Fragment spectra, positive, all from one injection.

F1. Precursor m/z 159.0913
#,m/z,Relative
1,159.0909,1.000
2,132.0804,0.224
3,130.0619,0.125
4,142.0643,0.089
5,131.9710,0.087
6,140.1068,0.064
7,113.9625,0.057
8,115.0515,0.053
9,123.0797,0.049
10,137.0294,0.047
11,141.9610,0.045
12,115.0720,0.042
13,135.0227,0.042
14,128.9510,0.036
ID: Mass differences fit NH3 to 142.0643, HCN to 132.0804. Assigned ions: 142.0643 C10H8N+, 132.0804 C9H10N+. Likely formula C10H10N2 ([M+H]+, ion C10H11N2+). Elutes at 1.9 min.

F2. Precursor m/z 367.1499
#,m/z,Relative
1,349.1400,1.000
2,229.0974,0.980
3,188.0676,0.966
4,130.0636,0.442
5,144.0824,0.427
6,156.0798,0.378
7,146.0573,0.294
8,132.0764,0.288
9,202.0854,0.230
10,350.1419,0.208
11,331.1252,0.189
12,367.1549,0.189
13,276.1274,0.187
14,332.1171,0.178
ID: Mass differences fit H2O to 349.1400. Ion formula C17H23N2O7+; adduct and structure open. This scan alone may not settle the call. (p = 0.95). Elutes at 2.0 min.
Possible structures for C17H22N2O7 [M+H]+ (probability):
- 1-beta-D-Glucopyranosyl-L-tryptophan, NC(Cc1cn(C2OC(CO)C(O)C(O)C2O)c2ccccc12)C(=O)O (0.31)
- Tryptophan 2-C-mannoside, NC(Cc1c(C2OC(CO)C(O)C(O)C2O)[nH]c2ccccc12)C(=O)O (0.03)
- not listed (0.66)

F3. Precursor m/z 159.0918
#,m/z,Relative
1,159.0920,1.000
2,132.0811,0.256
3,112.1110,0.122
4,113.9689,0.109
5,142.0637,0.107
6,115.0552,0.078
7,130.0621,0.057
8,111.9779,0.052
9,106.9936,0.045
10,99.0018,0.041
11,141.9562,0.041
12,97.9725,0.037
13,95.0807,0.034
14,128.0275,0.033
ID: Mass differences fit HCN to 132.0811. Ion formula C10H11N2+; adduct and structure open. This scan alone may not settle the call. Elutes at 2.0 min.

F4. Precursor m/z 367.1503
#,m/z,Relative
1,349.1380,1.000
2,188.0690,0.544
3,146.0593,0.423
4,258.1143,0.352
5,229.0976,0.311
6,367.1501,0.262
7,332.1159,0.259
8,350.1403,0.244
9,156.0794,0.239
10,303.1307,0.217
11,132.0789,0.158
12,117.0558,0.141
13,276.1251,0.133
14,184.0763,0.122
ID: Peaks explained: 349.1380 C17H21N2O6+, 229.0976 C13H13N2O2+, 146.0593 C9H8NO+. Tentatively 1-beta-D-Glucopyranosyl-L-tryptophan, NC(Cc1cn(C2OC(CO)C(O)C(O)C2O)c2ccccc12)C(=O)O (C17H22N2O7, [M+H]+). (p = 0.56). Elutes at 2.0 min.
Possible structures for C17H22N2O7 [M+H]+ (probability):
- 1-beta-D-Glucopyranosyl-L-tryptophan, NC(Cc1cn(C2OC(CO)C(O)C(O)C2O)c2ccccc12)C(=O)O (0.56)
- O=C(O)C(Cc1c[nH]c2ccccc12)NCC(=O)C(O)C(O)C(O)CO (0.04)
- N-(1-Deoxy-1-fructosyl)tryptophan, O=C(O)C(Cc1c[nH]c2ccccc12)NCC1(O)OC(CO)C(O)C1O (0.03)
- not listed (0.37)

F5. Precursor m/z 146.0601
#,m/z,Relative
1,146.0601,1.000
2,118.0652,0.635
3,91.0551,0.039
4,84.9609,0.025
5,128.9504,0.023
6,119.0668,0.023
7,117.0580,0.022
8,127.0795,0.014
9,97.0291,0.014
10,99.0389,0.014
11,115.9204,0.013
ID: Mass differences fit CO to 118.0652. Ion formula C9H8NO+; adduct and structure open. This scan alone may not settle the call. (p = 0.98). Elutes at 2.0 min.

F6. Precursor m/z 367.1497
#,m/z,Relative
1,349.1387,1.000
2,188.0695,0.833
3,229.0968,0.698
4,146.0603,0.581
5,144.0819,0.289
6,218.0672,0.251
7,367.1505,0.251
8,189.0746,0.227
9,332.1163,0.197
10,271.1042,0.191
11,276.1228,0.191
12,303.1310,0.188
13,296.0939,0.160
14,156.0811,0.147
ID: Mass differences fit H2O to 349.1387. Assigned ions: 349.1387 C17H21N2O6+, 188.0695 C11H10NO2+. [M+H]+ of C17H22N2O7; probably 1-beta-D-Glucopyranosyl-L-tryptophan, NC(Cc1cn(C2OC(CO)C(O)C(O)C2O)c2ccccc12)C(=O)O or a near isomer. (p = 0.72). Elutes at 2.0 min.
Possible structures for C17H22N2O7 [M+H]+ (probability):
- 1-beta-D-Glucopyranosyl-L-tryptophan, NC(Cc1cn(C2OC(CO)C(O)C(O)C2O)c2ccccc12)C(=O)O (0.18)
- Tryptophan 2-C-mannoside, NC(Cc1c(C2OC(CO)C(O)C(O)C2O)[nH]c2ccccc12)C(=O)O (0.11)
- not listed (0.71)

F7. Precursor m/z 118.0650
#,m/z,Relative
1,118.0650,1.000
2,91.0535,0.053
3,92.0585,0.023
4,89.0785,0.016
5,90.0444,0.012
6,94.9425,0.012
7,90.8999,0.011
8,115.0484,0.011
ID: Mass differences fit HCN to 91.0535. Ion formula C8H8N+; adduct and structure open. This scan alone may not settle the call. Elutes at 2.0 min.

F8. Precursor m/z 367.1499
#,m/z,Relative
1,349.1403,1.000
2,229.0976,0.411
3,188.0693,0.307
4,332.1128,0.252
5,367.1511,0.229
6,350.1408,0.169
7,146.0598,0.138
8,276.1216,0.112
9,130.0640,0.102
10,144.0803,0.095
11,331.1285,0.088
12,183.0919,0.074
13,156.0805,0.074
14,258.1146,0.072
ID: Mass differences fit H2O + NH3 to 332.1128. Peaks explained: 349.1403 C17H21N2O6+, 332.1128 C17H18NO6+, 229.0976 C13H13N2O2+, 146.0598 C9H8NO+, 144.0803 C10H10N+, 130.0640 C9H8N+. [M+H]+ of C17H22N2O7; probably 1-beta-D-Glucopyranosyl-L-tryptophan, NC(Cc1cn(C2OC(CO)C(O)C(O)C2O)c2ccccc12)C(=O)O or a near isomer. (p = 0.82). Elutes at 2.1 min.
Possible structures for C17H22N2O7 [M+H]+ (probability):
- Tryptophan 2-C-mannoside, NC(Cc1c(C2OC(CO)C(O)C(O)C2O)[nH]c2ccccc12)C(=O)O (0.30)
- 1-beta-D-Glucopyranosyl-L-tryptophan, NC(Cc1cn(C2OC(CO)C(O)C(O)C2O)c2ccccc12)C(=O)O (0.22)
- O=C(O)C1Cc2c([nH]c3ccccc23)C(C(O)C(O)C(O)C(O)CO)N1 (0.03)
- not listed (0.45)

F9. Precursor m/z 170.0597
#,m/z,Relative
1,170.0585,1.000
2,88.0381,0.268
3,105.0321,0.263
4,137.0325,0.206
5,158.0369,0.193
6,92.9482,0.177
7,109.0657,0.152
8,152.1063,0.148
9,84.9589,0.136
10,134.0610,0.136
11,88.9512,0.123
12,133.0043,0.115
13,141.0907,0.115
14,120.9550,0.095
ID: Ion formula probably C11H8NO+. This scan alone may not settle the call. Elutes at 2.1 min.

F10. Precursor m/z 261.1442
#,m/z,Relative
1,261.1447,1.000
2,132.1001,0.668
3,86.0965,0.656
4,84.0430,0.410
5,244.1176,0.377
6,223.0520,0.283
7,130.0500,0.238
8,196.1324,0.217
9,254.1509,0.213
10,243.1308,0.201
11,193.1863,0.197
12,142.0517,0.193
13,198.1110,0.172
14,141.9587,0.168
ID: Mass differences fit NH3 to 244.1176. Main product ions: 244.1176 C11H18NO5+, 130.0500 C5H8NO3+, 86.0965 C5H12N+. Ion formula C11H21N2O5+; adduct and structure open. Elutes at 2.1 min.

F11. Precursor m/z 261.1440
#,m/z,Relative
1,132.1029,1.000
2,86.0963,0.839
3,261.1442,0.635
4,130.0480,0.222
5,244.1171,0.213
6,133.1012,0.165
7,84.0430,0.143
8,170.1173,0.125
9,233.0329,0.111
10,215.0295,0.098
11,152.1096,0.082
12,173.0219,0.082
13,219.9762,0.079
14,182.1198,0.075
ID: Mass differences fit NH3 to 244.1171. Fragment formulas: 244.1171 C11H18NO5+, 133.1012 C10H13+, 86.0963 C5H12N+. Ion formula C11H21N2O5+; adduct and structure open. Elutes at 2.1 min.

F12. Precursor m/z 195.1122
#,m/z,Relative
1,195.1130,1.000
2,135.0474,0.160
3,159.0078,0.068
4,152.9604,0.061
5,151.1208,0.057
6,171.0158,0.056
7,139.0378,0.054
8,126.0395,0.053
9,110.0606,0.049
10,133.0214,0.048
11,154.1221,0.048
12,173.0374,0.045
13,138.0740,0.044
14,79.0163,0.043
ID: Ion formula probably C10H15N2O2+. This scan alone may not settle the call. Elutes at 2.1 min.

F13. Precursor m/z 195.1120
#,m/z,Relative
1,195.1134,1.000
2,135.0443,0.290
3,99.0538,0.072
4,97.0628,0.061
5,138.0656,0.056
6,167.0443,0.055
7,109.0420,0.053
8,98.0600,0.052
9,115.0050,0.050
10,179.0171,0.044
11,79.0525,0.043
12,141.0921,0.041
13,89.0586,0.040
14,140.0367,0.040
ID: Ion formula probably C10H15N2O2+. This scan alone may not settle the call. Elutes at 2.1 min.

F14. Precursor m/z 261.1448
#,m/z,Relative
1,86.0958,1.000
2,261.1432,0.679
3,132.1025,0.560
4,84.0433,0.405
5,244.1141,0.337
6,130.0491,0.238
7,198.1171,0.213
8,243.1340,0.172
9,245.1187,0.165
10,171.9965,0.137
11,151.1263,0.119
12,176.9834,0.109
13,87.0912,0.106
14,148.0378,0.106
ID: Mass differences fit H2O to 243.1340, C5H7NO3 to 132.1025. Fragment formulas: 132.1025 C6H14NO2+, 86.0958 C5H12N+. Tentatively gamma-Glutamylleucine, CC(C)CC(NC(=O)CCC(N)C(=O)O)C(=O)O or a related isomer (C11H20N2O5, [M+H]+). Likely class: Carboxylic acids and derivatives. (p = 0.58). Elutes at 2.1 min.
Possible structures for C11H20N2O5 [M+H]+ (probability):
- gamma-Glutamylleucine, CC(C)CC(NC(=O)CCC(N)C(=O)O)C(=O)O (0.44)
- gamma-Glu-Ile, CCC(C)C(NC(=O)CCC(N)C(=O)O)C(=O)O (0.26)
- Glu-Leu, CC(C)CC(NC(=O)C(N)CCC(=O)O)C(=O)O (0.04)
- 2-[[(4S)-4-amino-4-carboxybutanoyl]amino]hexanoic acid, CCCCC(NC(=O)CCC(N)C(=O)O)C(=O)O (0.04)
- not listed (0.22)

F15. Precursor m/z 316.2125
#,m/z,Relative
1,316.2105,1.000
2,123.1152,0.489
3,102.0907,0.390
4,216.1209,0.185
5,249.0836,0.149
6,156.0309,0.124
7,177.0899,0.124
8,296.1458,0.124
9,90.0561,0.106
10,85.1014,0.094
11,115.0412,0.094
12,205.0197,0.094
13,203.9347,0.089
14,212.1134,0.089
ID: Main product ions: 102.0907 C5H12NO+, 85.1014 C6H13+. Ion formula probably C16H30NO5+. Elutes at 2.1 min.

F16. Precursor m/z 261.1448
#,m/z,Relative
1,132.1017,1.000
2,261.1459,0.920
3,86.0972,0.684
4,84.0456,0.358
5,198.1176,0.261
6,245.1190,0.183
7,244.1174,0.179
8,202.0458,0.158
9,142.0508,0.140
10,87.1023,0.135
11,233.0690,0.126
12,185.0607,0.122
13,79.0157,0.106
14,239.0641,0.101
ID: Mass differences fit NH3 to 244.1174, C5H7NO3 to 132.1017. Fragments with one fitting formula: 132.1017 C6H14NO2+. Elutes at 2.1 min.

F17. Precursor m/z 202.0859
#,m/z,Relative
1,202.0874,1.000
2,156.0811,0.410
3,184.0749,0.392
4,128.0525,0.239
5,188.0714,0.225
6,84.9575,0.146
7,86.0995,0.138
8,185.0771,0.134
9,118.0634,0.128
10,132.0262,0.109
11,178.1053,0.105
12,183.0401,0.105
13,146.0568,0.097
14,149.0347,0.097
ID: Mass differences fit H2O to 184.0749, CH2O2 to 156.0811. Fragments with one fitting formula: 156.0811 C11H10N+. Elutes at 2.1 min.

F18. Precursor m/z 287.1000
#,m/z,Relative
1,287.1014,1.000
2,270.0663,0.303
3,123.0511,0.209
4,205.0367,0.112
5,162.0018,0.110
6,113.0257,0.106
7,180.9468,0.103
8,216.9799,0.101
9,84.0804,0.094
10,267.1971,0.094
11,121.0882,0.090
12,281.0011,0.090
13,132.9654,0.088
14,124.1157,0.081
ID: Ion formula C13H16N2NaO4+; adduct and structure open. Another ion of the same compound would help confirm this. Elutes at 2.2 min.

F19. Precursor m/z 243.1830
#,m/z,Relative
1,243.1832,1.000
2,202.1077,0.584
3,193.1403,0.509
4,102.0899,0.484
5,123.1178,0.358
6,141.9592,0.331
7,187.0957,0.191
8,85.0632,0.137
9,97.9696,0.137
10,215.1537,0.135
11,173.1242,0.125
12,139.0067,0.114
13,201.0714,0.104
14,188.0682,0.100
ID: No confident match or formula. Elutes at 2.2 min.

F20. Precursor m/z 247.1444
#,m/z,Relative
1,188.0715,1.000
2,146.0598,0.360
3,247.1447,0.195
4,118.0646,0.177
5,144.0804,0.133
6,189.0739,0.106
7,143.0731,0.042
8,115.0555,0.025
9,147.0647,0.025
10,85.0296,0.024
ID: Mass differences fit C3H9N to 188.0715. Ion formula C14H19N2O2+; adduct and structure open. This scan alone may not settle the call. Elutes at 2.2 min.

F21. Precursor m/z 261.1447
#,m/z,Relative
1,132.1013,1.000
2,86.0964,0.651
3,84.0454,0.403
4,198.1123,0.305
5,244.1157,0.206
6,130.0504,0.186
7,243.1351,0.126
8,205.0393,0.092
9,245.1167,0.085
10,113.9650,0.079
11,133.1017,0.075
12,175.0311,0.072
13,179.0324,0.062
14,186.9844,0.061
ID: Mass differences fit H2O to 243.1351, C5H7NO3 to 132.1013. Tentatively gamma-Glutamylleucine, CC(C)CC(NC(=O)CCC(N)C(=O)O)C(=O)O or a related isomer (C11H20N2O5, [M+H]+). Likely class: Carboxylic acids and derivatives. This scan alone may not settle the call. (p = 0.54). Elutes at 2.2 min.
Possible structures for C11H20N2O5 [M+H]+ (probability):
- gamma-Glutamylleucine, CC(C)CC(NC(=O)CCC(N)C(=O)O)C(=O)O (0.40)
- gamma-Glu-Ile, CCC(C)C(NC(=O)CCC(N)C(=O)O)C(=O)O (0.18)
- 2-[[(4S)-4-amino-4-carboxybutanoyl]amino]hexanoic acid, CCCCC(NC(=O)CCC(N)C(=O)O)C(=O)O (0.04)
- not listed (0.38)

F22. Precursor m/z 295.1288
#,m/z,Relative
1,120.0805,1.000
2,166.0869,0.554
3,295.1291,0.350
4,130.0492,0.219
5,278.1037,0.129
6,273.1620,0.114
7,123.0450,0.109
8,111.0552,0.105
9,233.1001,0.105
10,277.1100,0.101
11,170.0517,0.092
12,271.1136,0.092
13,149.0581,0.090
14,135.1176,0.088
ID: Mass differences fit C5H7NO3 to 166.0869. Fragment formulas: 166.0869 C9H12NO2+, 130.0492 C5H8NO3+, 120.0805 C8H10N+. Tentatively Glutamylphenylalanine, NC(CCC(=O)NC(Cc1ccccc1)C(=O)O)C(=O)O (C14H18N2O5, [M+H]+). Likely class: Carboxylic acids and derivatives. (p = 0.56). Elutes at 2.3 min.
Possible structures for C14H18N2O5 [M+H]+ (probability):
- Glutamylphenylalanine, NC(CCC(=O)NC(Cc1ccccc1)C(=O)O)C(=O)O (0.56)
- not listed (0.44)

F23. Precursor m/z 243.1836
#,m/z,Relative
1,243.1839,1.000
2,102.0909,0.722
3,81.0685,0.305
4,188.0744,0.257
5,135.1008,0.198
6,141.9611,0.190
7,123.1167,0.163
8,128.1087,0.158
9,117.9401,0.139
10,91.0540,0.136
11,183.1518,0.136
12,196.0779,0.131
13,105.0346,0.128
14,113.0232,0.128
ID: Fragments with one fitting formula: 123.1167 C9H15+, 91.0540 C7H7+. Often a marker: 91.0540 (benzyl or tropylium); isomers are possible. Elutes at 2.3 min.

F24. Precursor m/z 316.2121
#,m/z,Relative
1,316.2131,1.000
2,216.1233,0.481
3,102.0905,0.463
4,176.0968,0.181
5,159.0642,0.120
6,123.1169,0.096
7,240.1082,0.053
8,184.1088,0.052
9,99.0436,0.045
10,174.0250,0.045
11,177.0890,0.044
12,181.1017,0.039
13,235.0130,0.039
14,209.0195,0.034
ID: Main product ions: 216.1233 C10H18NO4+, 159.0642 C7H11O4+, 102.0905 C5H12NO+. Likely formula C16H29NO5 ([M+H]+, ion C16H30NO5+). (p = 0.80). Elutes at 2.3 min.
Possible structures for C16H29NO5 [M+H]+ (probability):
- COC(=O)CCC(=O)OCCN1C(C)(C)CC(O)CC1(C)C (0.32)
- C=C(CC(=O)OC)OOCCN1C(C)(C)CC(O)CC1(C)C (0.22)
- COC(=O)CCC(=O)OCCN1C(C)(C)CCC(O)C1(C)C (0.03)
- not listed (0.43)

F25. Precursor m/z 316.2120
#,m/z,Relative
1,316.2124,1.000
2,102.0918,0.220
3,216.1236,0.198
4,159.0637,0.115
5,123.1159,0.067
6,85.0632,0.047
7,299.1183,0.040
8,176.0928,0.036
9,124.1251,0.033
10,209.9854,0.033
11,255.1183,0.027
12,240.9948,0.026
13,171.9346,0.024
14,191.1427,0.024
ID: Main product ions: 216.1236 C10H18NO4+, 191.1427 C13H19O+, 123.1159 C9H15+, 102.0918 C5H12NO+. Likely formula C16H29NO5 ([M+H]+, ion C16H30NO5+). (p = 0.74). Elutes at 2.3 min.
Possible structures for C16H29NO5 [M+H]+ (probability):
- COC(=O)CCC(=O)OCCN1C(C)(C)CC(O)CC1(C)C (0.39)
- C=C(CC(=O)OC)OOCCN1C(C)(C)CC(O)CC1(C)C (0.21)
- not listed (0.40)

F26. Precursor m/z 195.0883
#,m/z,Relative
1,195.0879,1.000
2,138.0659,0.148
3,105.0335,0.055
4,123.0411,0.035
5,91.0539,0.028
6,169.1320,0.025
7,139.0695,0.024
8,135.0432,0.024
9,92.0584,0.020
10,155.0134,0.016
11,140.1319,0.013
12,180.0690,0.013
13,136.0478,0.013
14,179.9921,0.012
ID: Ion formula probably C8H11N4O2+. (p = 0.66). Elutes at 2.3 min.

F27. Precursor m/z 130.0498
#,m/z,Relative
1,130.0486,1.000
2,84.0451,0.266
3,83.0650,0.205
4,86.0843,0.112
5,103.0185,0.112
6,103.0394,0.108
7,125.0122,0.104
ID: Mass differences fit HCN to 103.0394, CH2O2 to 84.0451. Ion formula C5H8NO3+; adduct and structure open. Possibly formed in the source. Elutes at 2.4 min.

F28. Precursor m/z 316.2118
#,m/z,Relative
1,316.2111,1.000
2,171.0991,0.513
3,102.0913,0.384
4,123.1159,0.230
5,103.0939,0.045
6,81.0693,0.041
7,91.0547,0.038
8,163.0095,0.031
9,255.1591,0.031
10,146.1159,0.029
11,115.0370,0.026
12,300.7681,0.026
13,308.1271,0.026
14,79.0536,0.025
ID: Likely formula C16H29NO5 ([M+H]+, ion C16H30NO5+). This scan alone may not settle the call. (p = 0.74). Elutes at 2.5 min.
Possible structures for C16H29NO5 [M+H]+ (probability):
- COC(=O)CCC(=O)OCCN1C(C)(C)CC(O)CC1(C)C (0.16)
- not listed (0.84)

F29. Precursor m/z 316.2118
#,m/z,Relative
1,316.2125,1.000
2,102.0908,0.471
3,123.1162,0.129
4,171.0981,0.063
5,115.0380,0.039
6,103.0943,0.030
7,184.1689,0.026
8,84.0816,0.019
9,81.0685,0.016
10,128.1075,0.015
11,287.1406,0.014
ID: Likely formula C16H29NO5 ([M+H]+, ion C16H30NO5+). This scan alone may not settle the call. (p = 0.74). Elutes at 2.5 min.
Possible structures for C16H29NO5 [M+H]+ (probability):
- COC(=O)CCC(=O)OCCN1C(C)(C)CC(O)CC1(C)C (0.16)
- not listed (0.84)

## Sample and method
Organism: Homo sapiens
Instrument: maXis 4G
Study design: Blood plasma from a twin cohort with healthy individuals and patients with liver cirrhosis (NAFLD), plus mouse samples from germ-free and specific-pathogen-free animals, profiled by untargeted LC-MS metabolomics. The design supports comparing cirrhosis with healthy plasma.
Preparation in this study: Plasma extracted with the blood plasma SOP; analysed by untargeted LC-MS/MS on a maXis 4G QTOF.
Clinical group: healthy
Material: blood plasma
Title: Nobel twin study blood plasma
Keywords: blood, serum, twins, NAFLD, Cirrhosis
